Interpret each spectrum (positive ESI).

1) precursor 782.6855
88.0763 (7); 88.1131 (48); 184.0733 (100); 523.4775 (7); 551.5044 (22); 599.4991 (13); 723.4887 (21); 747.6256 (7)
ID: Low-mass fragments fit 88.1131 C5H14N+, 88.0763 C4H10NO+. No formula scored well. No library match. RT 9.4 min.

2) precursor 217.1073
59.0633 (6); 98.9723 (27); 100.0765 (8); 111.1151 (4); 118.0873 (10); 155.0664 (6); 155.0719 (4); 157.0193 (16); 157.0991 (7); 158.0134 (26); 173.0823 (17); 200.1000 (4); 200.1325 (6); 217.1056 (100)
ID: Low-mass fragments fit 100.0765 C5H10NO+. No formula scored well. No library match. RT 3.5 min.

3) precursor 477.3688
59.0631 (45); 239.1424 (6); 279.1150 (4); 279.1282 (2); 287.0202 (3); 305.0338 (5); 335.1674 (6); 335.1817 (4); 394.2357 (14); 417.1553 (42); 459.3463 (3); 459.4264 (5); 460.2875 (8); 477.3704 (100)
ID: Ion formula C28H49N2O4+; adduct and structure open. This ion alone may not settle the call. RT 4.8 min.

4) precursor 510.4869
184.0774 (3); 219.2080 (2); 224.2339 (9); 236.2383 (61) C16H30N+; 252.2707 (1); 254.2532 (5); 264.2710 (21); 282.2861 (5); 474.4672 (15) C32H60NO+; 490.9090 (3); 492.4807 (100) C32H62NO2+
ID: Tentatively the lipid Cer 32:1;O2 (C32H63NO3, [M+H]+). Estimated probability 0.65. RT 6.2 min.

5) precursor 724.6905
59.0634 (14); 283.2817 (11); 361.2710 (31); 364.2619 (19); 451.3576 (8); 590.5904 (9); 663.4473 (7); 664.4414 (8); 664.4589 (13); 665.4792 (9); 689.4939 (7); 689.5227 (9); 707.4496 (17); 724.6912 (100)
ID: No formula scored well. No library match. RT 8.2 min.

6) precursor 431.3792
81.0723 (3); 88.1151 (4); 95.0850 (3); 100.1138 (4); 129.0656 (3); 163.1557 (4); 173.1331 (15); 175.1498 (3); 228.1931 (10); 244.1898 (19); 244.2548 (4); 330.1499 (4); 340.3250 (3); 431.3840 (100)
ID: Low-mass fragments fit 173.1331 C13H17+, 163.1557 C6H19N4O+, 129.0656 C5H9N2O2+, 95.0850 C7H11+. No formula scored well. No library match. RT 3.0 min.

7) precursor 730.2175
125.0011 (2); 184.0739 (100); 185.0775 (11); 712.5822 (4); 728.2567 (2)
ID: Tentative formulas, best first: C29H41NNaO19+ 0.10. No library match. RT 6.1 min.

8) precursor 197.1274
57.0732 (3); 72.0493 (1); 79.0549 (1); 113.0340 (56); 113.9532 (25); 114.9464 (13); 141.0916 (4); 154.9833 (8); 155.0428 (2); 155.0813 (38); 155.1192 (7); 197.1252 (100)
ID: Neutral losses: C3H6 to 155.0813. Low-mass fragments fit 155.1192 C8H15N2O+, 141.0916 C8H13O2+, 113.0340 C4H5N2O2+. No formula scored well. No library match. RT 7.7 min.

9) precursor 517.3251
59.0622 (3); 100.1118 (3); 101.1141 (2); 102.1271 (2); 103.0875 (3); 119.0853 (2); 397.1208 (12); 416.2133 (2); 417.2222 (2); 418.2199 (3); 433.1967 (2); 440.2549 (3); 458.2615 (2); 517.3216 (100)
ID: Low-mass fragments fit 119.0853 C9H11+, 103.0875 C4H11N2O+, 102.1271 C6H16N+, 100.1118 C6H14N+. No formula scored well. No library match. RT 0.9 min.

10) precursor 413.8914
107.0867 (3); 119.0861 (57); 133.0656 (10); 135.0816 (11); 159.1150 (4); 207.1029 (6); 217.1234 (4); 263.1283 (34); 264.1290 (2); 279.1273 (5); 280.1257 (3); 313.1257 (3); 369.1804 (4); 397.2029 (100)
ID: Low-mass fragments fit 135.0816 C9H11O+, 119.0861 C9H11+. No formula scored well. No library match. RT 0.8 min.

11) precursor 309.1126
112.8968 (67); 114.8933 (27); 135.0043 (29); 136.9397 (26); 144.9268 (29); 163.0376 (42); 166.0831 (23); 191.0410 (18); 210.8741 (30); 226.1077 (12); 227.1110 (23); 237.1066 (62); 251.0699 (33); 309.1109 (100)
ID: Tentative composition C19H17O4+. Much of the strong signal is not assigned to this ion. RT 0.4 min.

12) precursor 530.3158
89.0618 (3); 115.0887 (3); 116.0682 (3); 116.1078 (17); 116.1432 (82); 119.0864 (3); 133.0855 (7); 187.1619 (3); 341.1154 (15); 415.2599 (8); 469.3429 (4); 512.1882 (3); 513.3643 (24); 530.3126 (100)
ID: Low-mass fragments fit 116.1432 C7H18N+, 116.1078 C6H14NO+. No formula scored well. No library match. RT 0.6 min.

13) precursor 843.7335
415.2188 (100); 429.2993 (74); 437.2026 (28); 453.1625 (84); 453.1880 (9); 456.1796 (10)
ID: Tentative composition C49H100N2O6P+. RT 0.6 min.

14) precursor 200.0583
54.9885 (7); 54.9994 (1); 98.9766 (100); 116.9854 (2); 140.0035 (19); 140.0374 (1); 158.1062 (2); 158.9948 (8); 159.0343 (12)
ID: Probably not a sample metabolite as such: calcium adduct ion, CaC7H14NO3+. Estimated probability 0.58. RT 4.0 min.

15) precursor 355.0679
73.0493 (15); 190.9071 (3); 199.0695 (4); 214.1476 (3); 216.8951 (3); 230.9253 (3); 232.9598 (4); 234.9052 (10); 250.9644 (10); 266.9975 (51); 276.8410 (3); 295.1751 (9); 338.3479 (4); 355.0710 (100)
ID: Likely siloxane background ion. Estimated probability 0.95. RT 3.8 min.

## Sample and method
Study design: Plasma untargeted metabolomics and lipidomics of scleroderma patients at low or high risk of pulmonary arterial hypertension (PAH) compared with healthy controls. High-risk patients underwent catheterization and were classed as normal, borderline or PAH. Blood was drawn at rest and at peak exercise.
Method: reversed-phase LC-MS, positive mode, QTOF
Run type: pooled QC
Project: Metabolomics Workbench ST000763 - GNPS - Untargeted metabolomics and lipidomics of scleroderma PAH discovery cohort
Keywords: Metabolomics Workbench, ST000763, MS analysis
